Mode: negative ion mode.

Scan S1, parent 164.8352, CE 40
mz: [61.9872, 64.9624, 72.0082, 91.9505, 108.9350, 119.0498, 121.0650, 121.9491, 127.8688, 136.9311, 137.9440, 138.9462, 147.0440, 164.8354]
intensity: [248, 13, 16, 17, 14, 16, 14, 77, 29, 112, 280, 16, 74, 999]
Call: Likely inorganic or metal-containing ion. RT = 4.0 min

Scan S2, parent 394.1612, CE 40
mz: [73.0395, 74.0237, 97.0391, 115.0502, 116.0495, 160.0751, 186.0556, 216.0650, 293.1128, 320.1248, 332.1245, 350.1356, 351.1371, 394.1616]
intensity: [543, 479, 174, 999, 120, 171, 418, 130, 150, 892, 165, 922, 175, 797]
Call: Not annotated. RT = 4.0 min

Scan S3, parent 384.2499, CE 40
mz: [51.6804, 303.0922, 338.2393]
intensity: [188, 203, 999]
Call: The ion is C19H34N3O5-. This scan alone may not settle the call. RT = 4.0 min

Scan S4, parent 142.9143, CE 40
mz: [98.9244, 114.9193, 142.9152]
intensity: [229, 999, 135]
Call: Likely inorganic or metal-containing ion. RT = 4.1 min

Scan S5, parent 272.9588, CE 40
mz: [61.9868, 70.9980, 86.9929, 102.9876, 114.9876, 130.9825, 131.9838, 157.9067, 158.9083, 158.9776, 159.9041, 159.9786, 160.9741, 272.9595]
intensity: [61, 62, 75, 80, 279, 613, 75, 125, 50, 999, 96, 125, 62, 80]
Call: Likely inorganic or metal-containing ion. RT = 4.1 min

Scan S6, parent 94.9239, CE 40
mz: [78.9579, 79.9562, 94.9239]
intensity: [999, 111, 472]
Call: Likely inorganic or metal-containing ion. This scan alone may not settle the call. RT = 4.1 min

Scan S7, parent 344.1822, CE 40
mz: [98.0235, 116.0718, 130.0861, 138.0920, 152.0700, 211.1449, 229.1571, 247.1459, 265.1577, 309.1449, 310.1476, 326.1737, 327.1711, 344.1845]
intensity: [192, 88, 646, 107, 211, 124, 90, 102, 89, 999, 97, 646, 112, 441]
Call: The ion is C15H26N3O6-. RT = 4.1 min

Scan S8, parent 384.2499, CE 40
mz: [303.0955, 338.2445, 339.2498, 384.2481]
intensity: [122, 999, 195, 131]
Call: The ion is C19H34N3O5-. This scan alone may not settle the call. RT = 4.1 min

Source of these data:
Organism: Homo sapiens
Mass spectrometer: Thermo Q Exactive HF-X Orbitrap
Genotype: non-targeting control shRNA
Method: negative ion mode
Material: gastric cancer cells
Strain: SNU-668 Erastin-resistant
Run details: sample source: NC6; chromatography: Reversed phase; ACQUITY UPLC HSS T3 (100 x 2.1 mm, 1.8 µm)
Dataset: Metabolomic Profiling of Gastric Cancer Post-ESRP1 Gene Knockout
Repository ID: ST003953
